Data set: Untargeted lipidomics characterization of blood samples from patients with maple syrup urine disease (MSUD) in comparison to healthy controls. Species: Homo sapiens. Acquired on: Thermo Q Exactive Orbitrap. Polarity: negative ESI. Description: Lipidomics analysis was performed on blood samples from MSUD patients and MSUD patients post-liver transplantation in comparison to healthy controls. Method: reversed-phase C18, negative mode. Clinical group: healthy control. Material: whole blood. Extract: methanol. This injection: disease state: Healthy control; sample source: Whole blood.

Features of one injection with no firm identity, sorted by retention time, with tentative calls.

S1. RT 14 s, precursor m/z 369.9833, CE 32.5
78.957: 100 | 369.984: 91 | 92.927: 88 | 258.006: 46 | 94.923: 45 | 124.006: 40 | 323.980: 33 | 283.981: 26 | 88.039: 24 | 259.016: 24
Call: Likely inorganic or metal-containing ion.

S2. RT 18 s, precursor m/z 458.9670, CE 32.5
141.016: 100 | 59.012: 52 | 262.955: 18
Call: Reads as salt cluster ion (C10H16O11Na3K2-).

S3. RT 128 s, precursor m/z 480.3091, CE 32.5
255.233: 100 [C16H31O2-] | 224.069: 9 [C7H15NO5P-] | 78.957: 6 | 480.309: 5 [C23H47NO7P- precursor]
Call: C23H47NO7P-; most likely C23H48NO7P as [M-H]-. No structure assigned.
Ranked candidates for C23H48NO7P [M-H]-: 30% CCCCCCCCCCCCCCCC(=O)OCC(O)COP(=O)(O)OCCN(C)C; 70% other

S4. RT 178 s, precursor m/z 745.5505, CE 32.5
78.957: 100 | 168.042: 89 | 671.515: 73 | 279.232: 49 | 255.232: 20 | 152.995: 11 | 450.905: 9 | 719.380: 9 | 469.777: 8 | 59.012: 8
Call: The ion is C40H78N2O8P-.

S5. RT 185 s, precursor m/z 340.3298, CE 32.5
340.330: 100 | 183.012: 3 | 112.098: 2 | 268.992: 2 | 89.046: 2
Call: Ion formula probably C22H43O2-. The selected precursor is its M+1 isotope peak.

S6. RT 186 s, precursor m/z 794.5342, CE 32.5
403.261: 100 [C21H40O5P-] | 267.270: 68 [C18H35O-] | 78.957: 66 | 421.273: 24 [C21H42O6P-] | 707.498: 8 | 401.903: 8 | 176.138: 8 | 614.525: 7 | 296.847: 7 | 758.259: 7
Call: A weak lead: PS O-38:5, C44H78NO9P, [M-H]-.

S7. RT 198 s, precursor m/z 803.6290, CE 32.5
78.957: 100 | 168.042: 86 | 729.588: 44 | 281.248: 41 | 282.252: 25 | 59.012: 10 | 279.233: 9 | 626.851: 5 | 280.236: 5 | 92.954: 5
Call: Ion formula probably C44H88N2O8P-. This spectrum alone may not be enough to confirm it.

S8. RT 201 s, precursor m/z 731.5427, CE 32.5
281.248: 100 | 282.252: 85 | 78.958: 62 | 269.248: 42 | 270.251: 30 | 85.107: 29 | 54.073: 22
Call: The ion is C40H77NO8P-. The selected precursor is its M+1 isotope peak.

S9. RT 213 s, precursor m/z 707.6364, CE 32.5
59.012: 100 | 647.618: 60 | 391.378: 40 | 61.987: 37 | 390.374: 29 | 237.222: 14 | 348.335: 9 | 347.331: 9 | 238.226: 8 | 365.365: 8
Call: The ion is C44H84NO5-. The selected precursor is its M+1 isotope peak. The spectrum may be mixed.

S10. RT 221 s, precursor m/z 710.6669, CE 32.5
59.012: 100 | 650.645: 80 [C42H84NO3- (loss of C2H4O2)] | 392.390: 66 [C26H50NO-] | 349.348: 20 [C24H45O-] | 239.237: 16 [C16H31O-] | 602.625: 13 | 367.358: 9 [C24H47O2-] | 618.618: 8 [C41H80NO2- (loss of C3H8O3)] | 408.384: 8 [C26H50NO2-] | 366.374: 5 [C24H48NO-]
Call: The ion is C44H88NO5-. Likely class: Sphingolipids.

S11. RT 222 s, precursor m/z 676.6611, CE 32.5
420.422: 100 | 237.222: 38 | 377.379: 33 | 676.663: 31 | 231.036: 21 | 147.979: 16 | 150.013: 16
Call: The ion is C44H86NO3-.
